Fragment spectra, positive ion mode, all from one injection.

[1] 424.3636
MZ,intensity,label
89.0603,100,
133.0861,55,
239.1490,27,C10H23O6+
177.1124,9,
151.0966,5,C6H15O4+
195.1229,4,
107.0707,3,
57.0706,2,
71.0863,2,
74.0971,2,
130.0865,1,
87.0447,1,
85.1016,1,
Identity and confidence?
Likely Laureth-5, CCCCCCCCCCCCOCCOCCOCCOCCOCCO or a close isomer (C22H46O6, [M+NH4]+). Class: Organooxygen compounds. RT = 5.3 min.
Chance of each structure for C22H46O6 [M+NH4]+: 49% Laureth-5, CCCCCCCCCCCCOCCOCCOCCOCCOCCO; 17% CCCCCCCCCCC(C)OCCOCCOCCOCCOCCO; 9% CCCCCCCCCC(CC)OCCOCCOCCOCCOCCO; 4% CCCCCCCC(CCCC)OCCOCCOCCOCCOCCO; 21% none of these

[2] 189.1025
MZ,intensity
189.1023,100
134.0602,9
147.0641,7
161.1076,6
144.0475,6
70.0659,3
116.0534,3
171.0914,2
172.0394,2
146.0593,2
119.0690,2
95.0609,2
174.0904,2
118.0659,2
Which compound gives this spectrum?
Ion formula C11H13N2O+; adduct and structure open. RT = 1.0 min

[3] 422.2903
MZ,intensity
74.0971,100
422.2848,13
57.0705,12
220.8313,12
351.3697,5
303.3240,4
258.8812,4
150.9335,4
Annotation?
Ranked ion formulas (unconfirmed): C24H40NO5+, score 0.68. If C24H40NO5+: fragments: 74.0971 C4H12N+, 57.0705 C4H9+. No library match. RT = 4.9 min

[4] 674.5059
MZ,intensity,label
59.0499,100,C3H7O+
117.0913,23,C6H13O2+
74.0971,13,
57.0342,9,C3H5O+
183.1627,9,
217.2612,6,
217.2336,5,
175.1329,4,C9H19O3+
115.0756,4,C6H11O2+
303.3391,3,
99.0808,3,
147.1857,2,
185.1606,2,
359.8546,1,
Annotation?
[M+NH4]+ of C33H68O12, probably PPG (11), CC(O)COC(C)COC(C)COC(C)COC(C)COC(C)COC(C)COC(C)COC(C)COC(C)COC(C)CO. RT = 4.5 min.
Chance of each structure for C33H68O12 [M+NH4]+: 87% PPG (11), CC(O)COC(C)COC(C)COC(C)COC(C)COC(C)COC(C)COC(C)COC(C)COC(C)COC(C)CO; 13% none of these

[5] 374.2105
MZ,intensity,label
213.1238,100,C10H17N2O3+
74.0971,84,C4H12N+
181.1335,49,C10H17N2O+
209.1285,42,C11H17N2O2+
124.1123,35,C8H14N+
167.1180,33,C9H15N2O+
86.0969,27,C5H12N+
326.2063,17,
303.3359,14,
68.0503,10,C4H6N+
130.0655,10,C9H8N+
227.1387,9,C11H19N2O3+
121.0656,9,C8H9O+
98.0968,8,C6H12N+
What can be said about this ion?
Ion formula probably C17H32N3O4S+. RT = 2.4 min

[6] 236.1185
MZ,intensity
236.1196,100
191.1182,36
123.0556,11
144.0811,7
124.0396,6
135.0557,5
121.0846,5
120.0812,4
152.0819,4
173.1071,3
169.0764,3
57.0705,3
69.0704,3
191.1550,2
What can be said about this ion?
Small ions: 144.0811 C10H10N+, 120.0812 C8H10N+, 69.0704 C5H9+. No confident formula. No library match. RT = 2.4 min

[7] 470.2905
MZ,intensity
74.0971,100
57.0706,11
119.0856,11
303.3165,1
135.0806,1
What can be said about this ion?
Ranked ion formulas (unconfirmed): C28H40NO5+, score 0.79. Top candidate: [M+H]+ of C28H39NO5. If C28H40NO5+: main product ions: 119.0856 C9H11+, 74.0971 C4H12N+, 57.0706 C4H9+. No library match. RT = 5.1 min

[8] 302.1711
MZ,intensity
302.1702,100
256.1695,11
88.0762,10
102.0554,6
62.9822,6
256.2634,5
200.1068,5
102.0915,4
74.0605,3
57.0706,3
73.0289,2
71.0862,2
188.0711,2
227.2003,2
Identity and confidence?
Small ions: 102.0915 C5H12NO+, 102.0554 C4H8NO2+, 88.0762 C4H10NO+, 74.0605 C3H8NO+, 73.0289 C3H5O2+. No confident formula. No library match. RT = 4.4 min

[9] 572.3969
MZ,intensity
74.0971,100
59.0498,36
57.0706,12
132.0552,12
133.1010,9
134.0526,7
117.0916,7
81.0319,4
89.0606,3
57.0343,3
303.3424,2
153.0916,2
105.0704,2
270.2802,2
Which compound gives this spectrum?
Small ions: 133.1010 C10H13+, 117.0916 C6H13O2+, 74.0971 C4H12N+. No confident formula. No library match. RT = 5.5 min

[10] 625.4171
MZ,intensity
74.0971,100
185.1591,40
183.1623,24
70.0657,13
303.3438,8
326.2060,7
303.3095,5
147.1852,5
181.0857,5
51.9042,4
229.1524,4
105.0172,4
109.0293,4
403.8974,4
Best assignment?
Small ions: 74.0971 C4H12N+, 70.0657 C4H8N+. No confident formula. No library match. RT = 3.4 min

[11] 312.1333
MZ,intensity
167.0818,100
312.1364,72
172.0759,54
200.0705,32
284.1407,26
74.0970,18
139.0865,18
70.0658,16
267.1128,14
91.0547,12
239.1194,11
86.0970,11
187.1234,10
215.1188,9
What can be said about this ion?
Precursor loses CH3NO to 267.1128. Small ions: 167.0818 C8H11N2O2+, 139.0865 C7H11N2O+, 91.0547 C7H7+, 86.0970 C5H12N+, 74.0970 C4H12N+, 70.0658 C4H8N+. Often a marker: 70.0658 (proline immonium); isomers are possible. No confident formula. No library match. RT = 2.1 min

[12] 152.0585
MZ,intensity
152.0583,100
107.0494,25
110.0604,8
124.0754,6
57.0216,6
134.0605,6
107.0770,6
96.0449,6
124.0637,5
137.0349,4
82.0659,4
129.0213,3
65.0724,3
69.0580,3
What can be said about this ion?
Precursor loses CO to 124.0637. Small ions: 110.0604 C6H8NO+, 107.0494 C7H7O+, 96.0449 C5H6NO+. No confident formula. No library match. RT = 1.8 min

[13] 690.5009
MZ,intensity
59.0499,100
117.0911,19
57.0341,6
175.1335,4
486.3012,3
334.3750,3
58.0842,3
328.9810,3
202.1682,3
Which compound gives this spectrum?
Small ions: 117.0911 C6H13O2+, 57.0341 C3H5O+. No confident formula. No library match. RT = 3.8 min

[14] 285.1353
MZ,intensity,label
110.0717,100,C5H8N3+
285.1364,76,C15H17N4O2+ (precursor)
212.1182,38,C13H14N3+ (C2H3NO2 lost)
120.0813,23,C8H10N+
166.0615,20,C7H8N3O2+
257.1392,17,
268.1079,12,C15H14N3O2+ (NH3 lost)
163.0614,12,C7H7N4O+
171.0143,11,
205.9664,11,
260.1183,7,
83.0610,7,C4H7N2+
187.9565,7,
70.0658,7,C4H8N+
What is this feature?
Tentatively CYCLO(-HIS-PHE), O=C1NC(Cc2cnc[nH]2)C(=O)NC1Cc1ccccc1 or a related isomer (C15H16N4O2, [M+H]+). RT = 0.7 min.
Chance of each structure: 68% CYCLO(-HIS-PHE), O=C1NC(Cc2cnc[nH]2)C(=O)NC1Cc1ccccc1 as [M+H]+; 9% Phe-his, NC(Cc1ccccc1)C(=O)NC(Cc1cnc[nH]1)C(=O)O as [M+H-H2O]+; 23% none of these

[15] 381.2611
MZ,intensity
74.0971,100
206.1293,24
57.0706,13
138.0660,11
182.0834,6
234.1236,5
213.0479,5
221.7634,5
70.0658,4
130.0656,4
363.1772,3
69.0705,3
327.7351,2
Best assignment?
Small ions: 74.0971 C4H12N+. No confident formula. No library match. RT = 2.1 min

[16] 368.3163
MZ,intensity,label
74.0971,100,C4H12N+
60.0452,47,C2H6NO+
322.2742,27,C20H36NO2+ (C2H6O lost)
57.0705,17,C4H9+
106.0501,14,C3H8NO3+
81.0704,10,C6H9+
90.0555,9,C3H8NO2+
303.3268,8,
95.0859,7,C7H11+
67.0548,7,C5H7+
97.1019,6,C7H13+
141.1278,6,C9H17O+
116.0705,6,C5H10NO2+
109.1004,6,
What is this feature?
Ion C22H42NO3+, likely [M+H]+ of C22H41NO3; structure open. RT = 4.9 min

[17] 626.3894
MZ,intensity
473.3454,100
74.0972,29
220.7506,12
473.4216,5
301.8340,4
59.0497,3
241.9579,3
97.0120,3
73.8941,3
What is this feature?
Ranked ion formulas (unconfirmed): C34H60NO5S2+, score 0.08. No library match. RT = 5.2 min

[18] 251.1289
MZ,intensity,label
251.1295,100,C15H15N4+ (precursor)
173.0824,23,C9H9N4+ (C6H6 lost)
59.0499,14,
157.0763,14,C10H9N2+ (C5H6N2 lost)
146.0715,8,C8H8N3+
142.0653,8,C10H8N+
234.1023,3,C15H12N3+ (NH3 lost)
183.0919,2,C12H11N2+ (C3H4N2 lost)
201.1023,2,
81.0454,2,C4H5N2+
115.0551,2,C9H7+
164.0817,1,
224.1176,1,
121.0760,1,C7H9N2+
Identity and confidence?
Ion C15H15N4+, likely [M+H]+ of C15H14N4; structure open. RT = 1.9 min

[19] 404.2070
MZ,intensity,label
74.0971,100,C4H12N+
105.0703,58,C8H9+
374.2274,41,
121.0651,25,C8H9O+
75.1004,24,
356.2181,21,
62.9823,13,
69.0341,9,C4H5O+
93.0703,7,C7H9+
129.0544,5,C6H9O3+
237.3020,5,
183.1624,5,
369.6798,4,
191.7792,4,
What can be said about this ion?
Ion formula probably C22H30NO6+. RT = 4.2 min.
Chance of each structure for C22H26O6 [M+NH4]+: 16% Cc1ccc(C2OC3COC(c4ccc(C)cc4)OC3C(C(O)CO)O2)cc1; 4% Cc1ccc(C2OCC(C(O)C(O)C3COC(c4ccc(C)cc4)O3)O2)cc1; 80% none of these

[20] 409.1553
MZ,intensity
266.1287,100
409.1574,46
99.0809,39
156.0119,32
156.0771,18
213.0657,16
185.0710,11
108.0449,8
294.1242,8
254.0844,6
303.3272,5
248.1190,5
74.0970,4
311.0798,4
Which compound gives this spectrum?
Small ions: 156.0771 C6H10N3O2+, 108.0449 C6H6NO+, 99.0809 C6H11O+. No confident formula. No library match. RT = 4.2 min

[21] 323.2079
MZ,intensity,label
221.1650,100,C13H21N2O+
178.1227,23,C11H16NO+
249.1597,17,C14H21N2O2+ (C2H6N2O lost)
136.0758,12,C8H10NO+
108.0813,11,C7H10N+
198.1024,8,
323.2067,8,C16H27N4O3+ (precursor)
217.1080,6,
171.0921,6,C11H11N2+
250.1546,5,C13H20N3O2+ (C3H7NO lost)
226.0971,5,
113.0711,5,C5H9N2O+
245.1028,4,
153.1029,4,C8H13N2O+
What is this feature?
Ion formula probably C16H27N4O3+. RT = 1.2 min

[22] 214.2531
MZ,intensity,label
214.2529,100,C14H32N+ (precursor)
187.1230,17,
57.0706,13,C4H9+
71.0861,8,C5H11+
85.1016,4,C6H13+
172.0759,2,
170.0962,1,
149.9400,1,
141.0009,1,
160.1121,1,
72.0814,1,C4H10N+
86.0967,1,
73.0847,1,
158.0276,1,
What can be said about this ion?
Ion formula C14H32N+; adduct and structure open. Class: Organonitrogen compounds. RT = 4.5 min

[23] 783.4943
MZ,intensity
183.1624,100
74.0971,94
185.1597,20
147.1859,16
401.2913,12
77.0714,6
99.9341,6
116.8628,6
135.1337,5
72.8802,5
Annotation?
Small ions: 77.0714 C2H9N2O+, 74.0971 C4H12N+. No confident formula. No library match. RT = 0.6 min

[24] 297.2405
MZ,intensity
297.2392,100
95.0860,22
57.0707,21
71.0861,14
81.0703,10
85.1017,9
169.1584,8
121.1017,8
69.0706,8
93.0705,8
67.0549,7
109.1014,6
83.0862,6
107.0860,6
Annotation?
Small ions: 95.0860 C7H11+, 93.0705 C7H9+, 85.1017 C6H13+, 83.0862 C6H11+, 81.0703 C6H9+, 71.0861 C5H11+, 67.0549 C5H7+. No confident formula. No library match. RT = 5.3 min

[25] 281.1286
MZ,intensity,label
144.0446,100,C9H6NO+
121.0651,41,C8H9O+
281.1283,16,C17H17N2O2+ (precursor)
105.0340,12,C7H5O+
118.0655,9,C8H8N+
159.0921,9,C10H11N2+
217.2570,8,
160.0762,5,C10H10NO+
121.0289,4,
161.0710,3,
93.0703,3,
130.0653,2,
235.0859,2,
138.0549,2,
Which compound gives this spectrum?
Tentatively N-[2-(4-hydroxyphenyl)ethyl]-1H-indole-2-carboxamide, O=C(NCCc1ccc(O)cc1)c1cc2ccccc2[nH]1 or a related isomer (C17H16N2O2, [M+H]+). RT = 2.8 min.
Chance of each structure for C17H16N2O2 [M+H]+: 42% N-[2-(4-hydroxyphenyl)ethyl]-1H-indole-2-carboxamide, O=C(NCCc1ccc(O)cc1)c1cc2ccccc2[nH]1; 4% N-[2-(4-hydroxyphenyl)ethyl]-1H-indole-3-carboxamide, O=C(NCCc1ccc(O)cc1)c1c[nH]c2ccccc12; 54% none of these

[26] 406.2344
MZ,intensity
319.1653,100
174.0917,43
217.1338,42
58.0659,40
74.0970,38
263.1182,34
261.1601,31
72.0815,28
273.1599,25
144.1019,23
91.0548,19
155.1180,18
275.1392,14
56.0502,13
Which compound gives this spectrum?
Ranked ion formulas (unconfirmed): C21H32N3O5+, score 0.70. Top candidate: [M+H]+ of C21H31N3O5. If C21H32N3O5+: fragments: 319.1653 C17H23N2O4+, 275.1392 C15H19N2O3+, 273.1599 C16H21N2O2+, 261.1601 C15H21N2O2+, 217.1338 C13H17N2O+, 174.0917 C11H12NO+, 155.1180 C8H15N2O+, 144.1019 C7H14NO2+, 91.0548 C7H7+, 74.0970 C4H12N+, 72.0815 C4H10N+, 58.0659 C3H8N+, 56.0502 C3H6N+. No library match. RT = 3.6 min

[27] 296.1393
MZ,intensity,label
130.0653,100,C9H8N+
167.0818,32,C8H11N2O2+
296.1423,21,C17H18N3O2+ (precursor)
214.1108,19,C13H14N2O+•
74.0969,13,
182.0597,12,C12H8NO+
184.0747,11,
134.0599,11,C8H8NO+
279.1078,9,
251.1378,8,
227.0801,7,
165.0654,7,C8H9N2O2+
132.0806,7,C9H10N+
279.1363,6,
What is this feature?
Ion formula probably C17H18N3O2+. RT = 2.5 min

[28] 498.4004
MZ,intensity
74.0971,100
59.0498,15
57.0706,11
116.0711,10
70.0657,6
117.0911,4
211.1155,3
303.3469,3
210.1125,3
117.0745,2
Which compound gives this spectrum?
Small ions: 116.0711 C5H10NO2+, 74.0971 C4H12N+, 70.0657 C4H8N+. No confident formula. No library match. RT = 3.1 min

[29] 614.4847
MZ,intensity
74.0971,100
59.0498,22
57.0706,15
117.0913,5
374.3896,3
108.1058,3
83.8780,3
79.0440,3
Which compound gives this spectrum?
Small ions: 117.0913 C6H13O2+, 59.0498 C3H7O+. No confident formula. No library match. RT = 3.8 min

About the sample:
Sample origin: Bacillus subtilis
Study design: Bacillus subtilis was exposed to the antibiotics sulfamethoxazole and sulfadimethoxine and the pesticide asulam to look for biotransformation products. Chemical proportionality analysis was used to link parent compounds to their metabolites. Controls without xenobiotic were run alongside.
Treatment: sulfadimethoxine
Title: ChemProp2-Xenobiotic Metabolism
